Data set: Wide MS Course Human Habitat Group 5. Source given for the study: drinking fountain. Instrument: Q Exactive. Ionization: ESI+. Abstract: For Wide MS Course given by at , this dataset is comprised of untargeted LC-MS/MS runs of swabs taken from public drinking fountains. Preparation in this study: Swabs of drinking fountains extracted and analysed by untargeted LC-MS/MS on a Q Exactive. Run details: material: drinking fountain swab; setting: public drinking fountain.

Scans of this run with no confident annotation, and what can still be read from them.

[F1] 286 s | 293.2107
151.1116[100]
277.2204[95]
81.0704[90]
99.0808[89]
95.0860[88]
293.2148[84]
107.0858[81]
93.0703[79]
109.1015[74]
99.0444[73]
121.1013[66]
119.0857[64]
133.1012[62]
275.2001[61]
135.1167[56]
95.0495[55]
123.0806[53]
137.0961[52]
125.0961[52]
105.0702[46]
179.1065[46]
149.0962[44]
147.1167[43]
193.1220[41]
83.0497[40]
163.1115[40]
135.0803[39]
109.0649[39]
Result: Precursor loses H2O to 275.2001. Fragments with one fitting formula: 151.1116 C10H15O+, 149.0962 C10H13O+, 147.1167 C11H15+, 137.0961 C9H13O+, 135.1167 C10H15+, 133.1012 C10H13+, 121.1013 C9H13+, 119.0857 C9H11+, 109.1015 C8H13+, 109.0649 C7H9O+, 107.0858 C8H11+, 105.0702 C8H9+, 99.0808 C6H11O+, 99.0444 C5H7O2+, 95.0860 C7H11+, 95.0495 C6H7O+, 93.0703 C7H9+, 83.0497 C5H7O+, 81.0704 C6H9+. Formula: undetermined. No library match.

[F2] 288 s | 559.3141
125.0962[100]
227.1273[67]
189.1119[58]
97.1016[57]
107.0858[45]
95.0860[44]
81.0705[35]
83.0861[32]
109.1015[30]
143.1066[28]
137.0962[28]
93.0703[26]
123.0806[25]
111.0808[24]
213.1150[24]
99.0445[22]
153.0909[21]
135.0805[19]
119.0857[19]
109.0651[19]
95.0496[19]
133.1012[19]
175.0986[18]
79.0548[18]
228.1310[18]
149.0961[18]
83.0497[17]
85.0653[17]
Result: Fragments with one fitting formula: 149.0961 C10H13O+, 143.1066 C8H15O2+, 137.0962 C9H13O+, 133.1012 C10H13+, 119.0857 C9H11+, 111.0808 C7H11O+, 109.1015 C8H13+, 109.0651 C7H9O+, 107.0858 C8H11+, 99.0445 C5H7O2+, 97.1016 C7H13+, 95.0860 C7H11+, 95.0496 C6H7O+, 93.0703 C7H9+, 85.0653 C5H9O+, 83.0861 C6H11+, 83.0497 C5H7O+, 81.0705 C6H9+, 79.0548 C6H7+. Ranked ion formulas (unconfirmed): C25H51O11S+ 0.23. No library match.

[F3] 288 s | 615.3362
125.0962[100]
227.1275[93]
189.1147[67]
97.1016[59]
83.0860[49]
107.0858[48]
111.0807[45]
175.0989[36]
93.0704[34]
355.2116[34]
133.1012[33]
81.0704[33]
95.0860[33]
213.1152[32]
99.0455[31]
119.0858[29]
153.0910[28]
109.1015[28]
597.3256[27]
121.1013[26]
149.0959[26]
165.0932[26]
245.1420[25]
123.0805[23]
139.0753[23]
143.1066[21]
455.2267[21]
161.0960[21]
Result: Precursor loses H2O to 597.3256. Fragments with one fitting formula: 149.0959 C10H13O+, 143.1066 C8H15O2+, 133.1012 C10H13+, 121.1013 C9H13+, 119.0858 C9H11+, 111.0807 C7H11O+, 109.1015 C8H13+, 107.0858 C8H11+, 97.1016 C7H13+, 95.0860 C7H11+, 93.0704 C7H9+, 83.0860 C6H11+, 81.0704 C6H9+. Formula: undetermined. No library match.

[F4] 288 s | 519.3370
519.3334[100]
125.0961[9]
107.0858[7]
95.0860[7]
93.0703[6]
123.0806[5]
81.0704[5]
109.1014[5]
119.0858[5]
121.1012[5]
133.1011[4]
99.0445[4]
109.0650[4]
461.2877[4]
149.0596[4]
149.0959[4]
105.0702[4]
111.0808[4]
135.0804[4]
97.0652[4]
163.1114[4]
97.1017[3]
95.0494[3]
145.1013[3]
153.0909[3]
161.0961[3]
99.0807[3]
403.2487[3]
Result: Fragments with one fitting formula: 149.0959 C10H13O+, 145.1013 C11H13+, 133.1011 C10H13+, 121.1012 C9H13+, 119.0858 C9H11+, 111.0808 C7H11O+, 109.1014 C8H13+, 109.0650 C7H9O+, 107.0858 C8H11+, 105.0702 C8H9+, 99.0807 C6H11O+, 99.0445 C5H7O2+, 97.1017 C7H13+, 97.0652 C6H9O+, 95.0860 C7H11+, 95.0494 C6H7O+, 93.0703 C7H9+, 81.0704 C6H9+. Formula: undetermined. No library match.

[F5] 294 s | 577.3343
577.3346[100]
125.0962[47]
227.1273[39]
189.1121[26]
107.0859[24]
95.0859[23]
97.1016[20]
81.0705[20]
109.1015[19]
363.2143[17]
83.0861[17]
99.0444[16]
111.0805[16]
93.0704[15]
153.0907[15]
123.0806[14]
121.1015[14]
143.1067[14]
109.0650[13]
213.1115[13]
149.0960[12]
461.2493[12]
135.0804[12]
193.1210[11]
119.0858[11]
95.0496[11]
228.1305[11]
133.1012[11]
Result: Best ion formula, uncertain: C30H50NaO9+. This ion alone may not settle the call. Confidence 0.69.
Peak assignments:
  m/z 81.0705 C6H9+
  m/z 83.0861 C6H11+
  m/z 93.0704 C7H9+
  m/z 95.0496 C6H7O+
  m/z 95.0859 C7H11+
  m/z 97.1016 C7H13+
  m/z 99.0444 C5H7O2+
  m/z 107.0859 C8H11+
  m/z 109.0650 C7H9O+
  m/z 109.1015 C8H13+
  m/z 111.0805 C7H11O+
  m/z 119.0858 C9H11+
  m/z 121.1015 C9H13+
  m/z 133.1012 C10H13+
  m/z 143.1067 C8H15O2+
  m/z 149.0960 C10H13O+
  m/z 153.0907 C9H13O2+
  m/z 189.1121 C9H17O4+
  m/z 213.1115 C11H17O4+
  m/z 227.1273 C12H19O4+
  m/z 363.2143 C19H32NaO5+
  m/z 461.2493 C24H38NaO7+
  m/z 577.3346 precursor

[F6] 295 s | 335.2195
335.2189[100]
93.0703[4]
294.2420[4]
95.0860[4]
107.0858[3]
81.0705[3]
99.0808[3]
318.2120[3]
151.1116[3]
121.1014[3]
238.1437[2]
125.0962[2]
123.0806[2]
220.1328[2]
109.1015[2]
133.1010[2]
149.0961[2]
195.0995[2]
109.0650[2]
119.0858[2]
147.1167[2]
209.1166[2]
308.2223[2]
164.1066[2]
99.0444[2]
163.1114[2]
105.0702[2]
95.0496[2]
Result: A weak lead: FA 18:2;O2, C18H32O4, [M+Na]+. Confidence 0.52.
Peak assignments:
  m/z 81.0705 C6H9+
  m/z 93.0703 C7H9+
  m/z 95.0496 C6H7O+
  m/z 95.0860 C7H11+
  m/z 99.0444 C5H7O2+
  m/z 99.0808 C6H11O+
  m/z 105.0702 C8H9+
  m/z 107.0858 C8H11+
  m/z 109.0650 C7H9O+
  m/z 109.1015 C8H13+
  m/z 119.0858 C9H11+
  m/z 121.1014 C9H13+
  m/z 133.1010 C10H13+
  m/z 147.1167 C11H15+
  m/z 149.0961 C10H13O+
  m/z 151.1116 C10H15O+
  m/z 163.1114 C11H15O+
  m/z 195.0995 C9H16NaO3+
  m/z 209.1166 C12H17O3+
  m/z 335.2189 precursor

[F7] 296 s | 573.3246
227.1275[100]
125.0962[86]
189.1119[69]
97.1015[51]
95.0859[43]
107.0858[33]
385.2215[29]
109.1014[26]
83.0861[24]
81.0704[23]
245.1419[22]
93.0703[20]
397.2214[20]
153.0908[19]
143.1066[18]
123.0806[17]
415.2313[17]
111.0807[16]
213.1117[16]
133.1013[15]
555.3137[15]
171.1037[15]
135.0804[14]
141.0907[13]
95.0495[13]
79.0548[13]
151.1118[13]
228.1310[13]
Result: Precursor loses H2O to 555.3137. Ranked ion formulas (unconfirmed): C29H49O11+ 0.62; C27H50NaO11+ 0.19. Under C29H49O11+: assigned ions: 555.3137 C29H47O10+, 415.2313 C21H35O8+, 397.2214 C21H33O7+, 385.2215 C20H33O7+, 227.1275 C12H19O4+, 213.1117 C11H17O4+, 189.1119 C9H17O4+, 153.0908 C9H13O2+, 151.1118 C10H15O+, 143.1066 C8H15O2+, 141.0907 C8H13O2+, 133.1013 C10H13+, 111.0807 C7H11O+, 109.1014 C8H13+, 107.0858 C8H11+, 97.1015 C7H13+, 95.0859 C7H11+, 95.0495 C6H7O+, 93.0703 C7H9+, 83.0861 C6H11+, 81.0704 C6H9+, 79.0548 C6H7+. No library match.

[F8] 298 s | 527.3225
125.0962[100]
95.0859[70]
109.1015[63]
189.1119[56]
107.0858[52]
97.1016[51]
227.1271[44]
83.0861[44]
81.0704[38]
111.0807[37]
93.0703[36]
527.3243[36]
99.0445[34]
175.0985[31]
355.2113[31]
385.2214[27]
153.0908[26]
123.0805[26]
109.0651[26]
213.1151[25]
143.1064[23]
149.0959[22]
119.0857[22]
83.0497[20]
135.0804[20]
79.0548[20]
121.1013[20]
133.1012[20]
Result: Fragments with one fitting formula: 149.0959 C10H13O+, 143.1064 C8H15O2+, 133.1012 C10H13+, 121.1013 C9H13+, 119.0857 C9H11+, 111.0807 C7H11O+, 109.1015 C8H13+, 109.0651 C7H9O+, 107.0858 C8H11+, 99.0445 C5H7O2+, 97.1016 C7H13+, 95.0859 C7H11+, 93.0703 C7H9+, 83.0861 C6H11+, 83.0497 C5H7O+, 81.0704 C6H9+, 79.0548 C6H7+. Ranked ion formulas (unconfirmed): C28H47O9+ 0.28; C29H43N4O5+ 0.11. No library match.

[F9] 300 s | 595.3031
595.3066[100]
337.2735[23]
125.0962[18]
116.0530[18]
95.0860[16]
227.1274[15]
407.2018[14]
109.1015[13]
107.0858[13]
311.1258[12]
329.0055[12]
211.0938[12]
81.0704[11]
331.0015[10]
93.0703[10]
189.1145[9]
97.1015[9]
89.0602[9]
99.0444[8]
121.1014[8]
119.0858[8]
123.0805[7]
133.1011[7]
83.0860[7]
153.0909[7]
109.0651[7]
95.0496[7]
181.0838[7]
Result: Fragments with one fitting formula: 133.1011 C10H13+, 121.1014 C9H13+, 119.0858 C9H11+, 109.1015 C8H13+, 109.0651 C7H9O+, 107.0858 C8H11+, 99.0444 C5H7O2+, 97.1015 C7H13+, 95.0860 C7H11+, 95.0496 C6H7O+, 93.0703 C7H9+, 89.0602 C4H9O2+, 83.0860 C6H11+, 81.0704 C6H9+. Commonly read as 89.0602 (polyethylene glycol unit), though other structures fit. Formula: undetermined. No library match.

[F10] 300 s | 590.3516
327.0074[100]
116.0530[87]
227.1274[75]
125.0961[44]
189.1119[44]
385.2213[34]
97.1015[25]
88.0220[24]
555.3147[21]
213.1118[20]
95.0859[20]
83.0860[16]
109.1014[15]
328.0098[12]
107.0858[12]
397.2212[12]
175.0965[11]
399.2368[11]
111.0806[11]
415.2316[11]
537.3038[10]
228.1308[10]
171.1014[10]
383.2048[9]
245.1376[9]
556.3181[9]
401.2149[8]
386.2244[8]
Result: Best ion formula, uncertain: C29H52NO11+. This scan alone may not settle the call. Confidence 0.72.
Peak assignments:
  m/z 83.0860 C6H11+
  m/z 95.0859 C7H11+
  m/z 97.1015 C7H13+
  m/z 107.0858 C8H11+
  m/z 109.1014 C8H13+
  m/z 111.0806 C7H11O+
  m/z 171.1014 C9H15O3+
  m/z 175.0965 C8H15O4+
  m/z 189.1119 C9H17O4+
  m/z 213.1118 C11H17O4+
  m/z 227.1274 C12H19O4+
  m/z 245.1376 C12H21O5+
  m/z 383.2048 C20H31O7+
  m/z 385.2213 C20H33O7+
  m/z 397.2212 C21H33O7+
  m/z 399.2368 C21H35O7+
  m/z 415.2316 C21H35O8+
  m/z 537.3038 C29H45O9+ loss of 2 H2O + NH3
  m/z 555.3147 C29H47O10+ loss of H2O + NH3

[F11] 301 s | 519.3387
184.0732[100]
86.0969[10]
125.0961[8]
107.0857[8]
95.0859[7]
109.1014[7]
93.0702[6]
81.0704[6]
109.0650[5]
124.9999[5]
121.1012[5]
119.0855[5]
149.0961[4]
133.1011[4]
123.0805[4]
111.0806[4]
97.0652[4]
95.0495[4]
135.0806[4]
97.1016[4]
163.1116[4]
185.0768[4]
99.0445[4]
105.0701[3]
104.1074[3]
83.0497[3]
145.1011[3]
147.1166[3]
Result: Fragments with one fitting formula: 121.1012 C9H13+, 109.1014 C8H13+, 109.0650 C7H9O+, 107.0857 C8H11+, 95.0859 C7H11+, 93.0702 C7H9+, 86.0969 C5H12N+, 81.0704 C6H9+. Formula: undetermined. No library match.

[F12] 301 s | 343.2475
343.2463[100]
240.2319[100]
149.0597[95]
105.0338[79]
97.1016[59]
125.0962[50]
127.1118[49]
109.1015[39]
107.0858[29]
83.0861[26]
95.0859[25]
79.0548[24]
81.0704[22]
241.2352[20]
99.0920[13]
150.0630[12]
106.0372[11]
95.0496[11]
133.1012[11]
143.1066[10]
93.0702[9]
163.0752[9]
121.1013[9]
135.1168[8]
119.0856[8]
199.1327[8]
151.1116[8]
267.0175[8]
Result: Ion C19H35O5+, likely [M+H]+ of C19H34O5; structure open. This scan alone may not settle the call. Confidence 0.75.
Peak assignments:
  m/z 79.0548 C6H7+
  m/z 81.0704 C6H9+
  m/z 83.0861 C6H11+
  m/z 93.0702 C7H9+
  m/z 95.0496 C6H7O+
  m/z 95.0859 C7H11+
  m/z 97.1016 C7H13+
  m/z 105.0338 C7H5O+
  m/z 107.0858 C8H11+
  m/z 109.1015 C8H13+
  m/z 119.0856 C9H11+
  m/z 121.1013 C9H13+
  m/z 127.1118 C8H15O+
  m/z 133.1012 C10H13+
  m/z 135.1168 C10H15+
  m/z 143.1066 C8H15O2+
  m/z 149.0597 C9H9O2+
  m/z 151.1116 C10H15O+
  m/z 163.0752 C10H11O2+
  m/z 199.1327 C11H19O3+
  m/z 343.2463 precursor

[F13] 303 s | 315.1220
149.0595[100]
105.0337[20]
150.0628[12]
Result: Likely Diethylene glycol dibenzoate, O=C(OCCOCCOC(=O)c1ccccc1)c1ccccc1 or a close isomer (C18H18O5, [M+H]+). Confidence 0.89.
Chance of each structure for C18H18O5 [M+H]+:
  Diethylene glycol dibenzoate, O=C(OCCOCCOC(=O)c1ccccc1)c1ccccc1 (0.42)
  other (0.58)
Peak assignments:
  m/z 105.0337 C7H5O+
  m/z 149.0595 C9H9O2+

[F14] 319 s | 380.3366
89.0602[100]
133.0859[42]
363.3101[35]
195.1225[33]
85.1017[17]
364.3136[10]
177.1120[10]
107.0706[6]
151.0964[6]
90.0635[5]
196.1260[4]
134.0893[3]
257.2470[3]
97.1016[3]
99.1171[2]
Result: Likely 3,6,9,12-Tetraoxatetracosan-1-ol, CCCCCCCCCCCCOCCOCCOCCOCCO or a close isomer (C20H42O5, [M+NH4]+). Likely class: Organooxygen compounds. Confidence 0.82.
Chance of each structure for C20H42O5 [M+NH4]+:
  3,6,9,12-Tetraoxatetracosan-1-ol, CCCCCCCCCCCCOCCOCCOCCOCCO (0.82)
  2-[2-[2-[2-(3-methylundecoxy)ethoxy]ethoxy]ethoxy]ethanol, CCCCCCCCC(C)CCOCCOCCOCCOCCO (0.06)
  other (0.12)
Peak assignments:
  m/z 85.1017 C6H13+
  m/z 107.0706 C4H11O3+
  m/z 151.0964 C6H15O4+
  m/z 195.1225 C8H19O5+
  m/z 363.3101 C20H43O5+ loss of NH3

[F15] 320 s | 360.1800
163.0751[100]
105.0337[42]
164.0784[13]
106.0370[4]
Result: [M+NH4]+ of C20H22O5; best candidate, uncertain: Di(propylene glycol) dibenzoate, CC(COCC(C)OC(=O)c1ccccc1)OC(=O)c1ccccc1. Likely class: Benzene and substituted derivatives. Confidence 0.53.
Chance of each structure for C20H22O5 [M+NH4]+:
  Di(propylene glycol) dibenzoate, CC(COCC(C)OC(=O)c1ccccc1)OC(=O)c1ccccc1 (0.53)
  2-(2-benzoyloxypropoxy)propyl benzoate, CC(COC(=O)c1ccccc1)OCC(C)OC(=O)c1ccccc1 (0.14)
  2-(1-benzoyloxypropan-2-yloxy)propyl benzoate, CC(COC(=O)c1ccccc1)OC(C)COC(=O)c1ccccc1 (0.06)
  3-(3-benzoyloxypropoxy)propyl benzoate, O=C(OCCCOCCCOC(=O)c1ccccc1)c1ccccc1 (0.04)
  other (0.23)
Peak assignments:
  m/z 105.0337 C7H5O+
  m/z 163.0751 C10H11O2+

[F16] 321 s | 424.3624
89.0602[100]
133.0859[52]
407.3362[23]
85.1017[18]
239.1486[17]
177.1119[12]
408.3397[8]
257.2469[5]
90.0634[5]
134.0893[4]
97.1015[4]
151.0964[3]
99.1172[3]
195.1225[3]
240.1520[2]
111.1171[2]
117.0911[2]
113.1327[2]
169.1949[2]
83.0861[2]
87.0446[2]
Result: Likely Laureth-5, CCCCCCCCCCCCOCCOCCOCCOCCOCCO or a close isomer (C22H46O6, [M+NH4]+). Likely class: Organooxygen compounds. Confidence 0.82.
Chance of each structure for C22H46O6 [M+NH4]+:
  Laureth-5, CCCCCCCCCCCCOCCOCCOCCOCCOCCO (0.82)
  other (0.18)
Peak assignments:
  m/z 85.1017 C6H13+
  m/z 239.1486 C10H23O6+
  m/z 407.3362 C22H47O6+ loss of NH3

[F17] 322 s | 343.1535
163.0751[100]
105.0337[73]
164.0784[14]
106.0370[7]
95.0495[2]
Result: Likely Di(propylene glycol) dibenzoate, CC(COCC(C)OC(=O)c1ccccc1)OC(=O)c1ccccc1 or a close isomer (C20H22O5, [M+H]+). Likely class: Benzene and substituted derivatives. Confidence 0.84.
Chance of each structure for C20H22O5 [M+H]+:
  Di(propylene glycol) dibenzoate, CC(COCC(C)OC(=O)c1ccccc1)OC(=O)c1ccccc1 (0.31)
  2-(2-benzoyloxypropoxy)propyl benzoate, CC(COC(=O)c1ccccc1)OCC(C)OC(=O)c1ccccc1 (0.11)
  3-(3-benzoyloxypropoxy)propyl benzoate, O=C(OCCCOCCCOC(=O)c1ccccc1)c1ccccc1 (0.10)
  2-(1-benzoyloxypropan-2-yloxy)propyl benzoate, CC(COC(=O)c1ccccc1)OC(C)COC(=O)c1ccccc1 (0.09)
  other (0.39)
Peak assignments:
  m/z 105.0337 C7H5O+
  m/z 163.0751 C10H11O2+

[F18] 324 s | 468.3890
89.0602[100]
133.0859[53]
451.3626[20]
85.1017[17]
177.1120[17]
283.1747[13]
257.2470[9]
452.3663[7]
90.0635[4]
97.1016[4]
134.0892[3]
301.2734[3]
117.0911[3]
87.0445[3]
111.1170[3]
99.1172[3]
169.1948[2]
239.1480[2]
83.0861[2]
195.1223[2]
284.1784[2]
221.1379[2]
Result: Ion C24H54NO7+, likely [M+NH4]+ of C24H50O7; structure open. Likely class: Organooxygen compounds. Confidence 0.81.
Chance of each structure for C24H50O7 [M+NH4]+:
  Hexaethylene glycol monododecyl ether, CCCCCCCCCCCCOCCOCCOCCOCCOCCOCCO (0.38)
  CCCCCCCCCCC(C)OCCOCCOCCOCCOCCOCCO (in silico) (0.05)
  other (0.57)
Peak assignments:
  m/z 85.1017 C6H13+
  m/z 257.2470 C16H33O2+
  m/z 283.1747 C12H27O7+
  m/z 451.3626 C24H51O7+ loss of NH3

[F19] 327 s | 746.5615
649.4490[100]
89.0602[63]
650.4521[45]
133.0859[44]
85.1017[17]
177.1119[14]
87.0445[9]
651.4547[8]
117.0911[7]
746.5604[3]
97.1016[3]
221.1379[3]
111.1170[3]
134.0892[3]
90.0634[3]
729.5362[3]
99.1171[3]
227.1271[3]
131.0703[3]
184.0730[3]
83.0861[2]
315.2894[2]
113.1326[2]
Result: Ion C37H80NO13+, likely [M+NH4]+ of C37H76O13; structure open. Much of the strong signal is not assigned to this ion.
